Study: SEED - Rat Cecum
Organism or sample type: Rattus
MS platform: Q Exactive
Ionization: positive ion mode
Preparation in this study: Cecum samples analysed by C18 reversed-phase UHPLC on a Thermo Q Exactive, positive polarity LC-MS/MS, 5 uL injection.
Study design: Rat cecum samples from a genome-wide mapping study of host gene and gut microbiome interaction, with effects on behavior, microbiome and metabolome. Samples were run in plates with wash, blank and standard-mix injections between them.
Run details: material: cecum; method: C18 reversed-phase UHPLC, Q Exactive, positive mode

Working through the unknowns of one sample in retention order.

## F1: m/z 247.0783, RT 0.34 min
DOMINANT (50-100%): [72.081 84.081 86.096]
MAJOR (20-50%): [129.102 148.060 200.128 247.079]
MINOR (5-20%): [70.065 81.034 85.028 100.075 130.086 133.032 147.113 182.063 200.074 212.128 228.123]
By mass alone: 100.075 C5H10NO+, 85.028 C4H5O2+, 84.081 C5H10N+, 81.034 C5H5O+. Often a marker: 84.081 (lysine or pipecolate immonium); isomers are possible. No formula scored well. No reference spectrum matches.

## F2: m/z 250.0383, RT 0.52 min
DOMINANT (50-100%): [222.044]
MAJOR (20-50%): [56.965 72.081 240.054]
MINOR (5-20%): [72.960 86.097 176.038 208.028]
Losses from the precursor: CO to 222.044, C2H2O3 to 176.038. By mass alone: 72.081 C4H10N+. No formula scored well. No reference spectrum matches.

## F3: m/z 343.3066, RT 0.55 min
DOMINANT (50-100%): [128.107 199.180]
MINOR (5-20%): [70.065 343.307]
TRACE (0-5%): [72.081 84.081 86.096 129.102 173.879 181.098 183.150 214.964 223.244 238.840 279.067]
By mass alone: 128.107 C7H14NO+, 70.065 C4H8N+. Often a marker: 70.065 (proline immonium); isomers are possible. Tentative formulas, best first: C18H39N4O2+, score 0.50. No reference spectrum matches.

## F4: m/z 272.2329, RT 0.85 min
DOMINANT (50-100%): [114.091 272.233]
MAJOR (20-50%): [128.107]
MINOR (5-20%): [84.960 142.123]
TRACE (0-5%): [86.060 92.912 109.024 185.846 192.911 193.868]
Likely formula C14H29N3O2 ([M+H]+, ion C14H30N3O2+). (p = 0.73)

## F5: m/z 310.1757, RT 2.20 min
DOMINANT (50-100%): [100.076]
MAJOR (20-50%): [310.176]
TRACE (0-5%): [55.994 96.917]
Likely formula C15H23N3O4 ([M+H]+, ion C15H24N3O4+). (p = 0.80)

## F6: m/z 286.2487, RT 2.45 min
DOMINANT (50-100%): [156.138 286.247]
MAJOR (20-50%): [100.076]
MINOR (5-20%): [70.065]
Likely formula C15H31N3O2 ([M+H]+, ion C15H32N3O2+). (p = 0.82)

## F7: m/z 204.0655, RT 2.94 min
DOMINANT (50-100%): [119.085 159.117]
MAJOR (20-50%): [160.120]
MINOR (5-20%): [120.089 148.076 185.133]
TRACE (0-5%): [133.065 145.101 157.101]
Tentative composition C11H10NO3+. This ion alone may not settle the call. Much of the strong signal is not assigned to this ion.

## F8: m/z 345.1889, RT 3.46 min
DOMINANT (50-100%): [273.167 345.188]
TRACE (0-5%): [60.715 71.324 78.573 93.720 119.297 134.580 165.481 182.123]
Likely formula C15H30O7 ([M+Na]+, ion C15H30NaO7+). This scan alone may not settle the call. (p = 0.90).
Candidates for C15H30O7 [M+Na]+, with the chance of each: CCCCOCCOCCOCCOCCOCCC(=O)O 21%; CC(O)COC(C)COC(C)COC(C)COCCC(=O)O 6%; CC(O)COC(C)COC(C)COC(C)COC(C)C(=O)O (in silico) 5%; something else 68%

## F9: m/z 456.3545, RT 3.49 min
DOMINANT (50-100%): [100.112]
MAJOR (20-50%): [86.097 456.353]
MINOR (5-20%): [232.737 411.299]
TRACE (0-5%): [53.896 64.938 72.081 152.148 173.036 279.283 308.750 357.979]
By mass alone: 100.112 C6H14N+, 86.097 C5H12N+. Often a marker: 86.097 (leucine or isoleucine immonium); isomers are possible. No formula scored well. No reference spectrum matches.

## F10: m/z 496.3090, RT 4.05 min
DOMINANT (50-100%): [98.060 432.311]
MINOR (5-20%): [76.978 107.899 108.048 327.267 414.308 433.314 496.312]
Likely formula C27H45NO5S ([M+H]+, ion C27H46NO5S+). Likely class: Steroids and steroid derivatives. (p = 0.85).
Candidates for C27H45NO5S [M+H]+, with the chance of each: CC(CCC(=O)NCCS(C)=O)C1CCC2C3C(O)CC4CC(O)CCC4(C)C3CC(=O)C12C (in silico) 14%; something else 86%

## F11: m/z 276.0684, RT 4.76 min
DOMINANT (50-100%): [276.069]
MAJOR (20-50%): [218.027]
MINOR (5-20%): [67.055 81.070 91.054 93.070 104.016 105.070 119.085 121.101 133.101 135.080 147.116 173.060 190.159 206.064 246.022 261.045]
Tentative composition C14H14NO3S+. This scan alone may not settle the call. (p = 0.72)

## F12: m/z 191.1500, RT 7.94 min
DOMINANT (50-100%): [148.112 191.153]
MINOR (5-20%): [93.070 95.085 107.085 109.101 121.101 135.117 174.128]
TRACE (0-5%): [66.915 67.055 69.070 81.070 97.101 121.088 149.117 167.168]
By mass alone: 109.101 C8H13+, 95.085 C7H11+. No formula scored well. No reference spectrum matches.

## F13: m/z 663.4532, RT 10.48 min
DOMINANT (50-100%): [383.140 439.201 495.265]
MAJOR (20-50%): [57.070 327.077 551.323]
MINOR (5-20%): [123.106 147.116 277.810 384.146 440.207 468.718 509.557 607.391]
Losses from the precursor: C4H8 to 607.391. By mass alone: 57.070 C4H9+. No formula scored well. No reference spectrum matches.
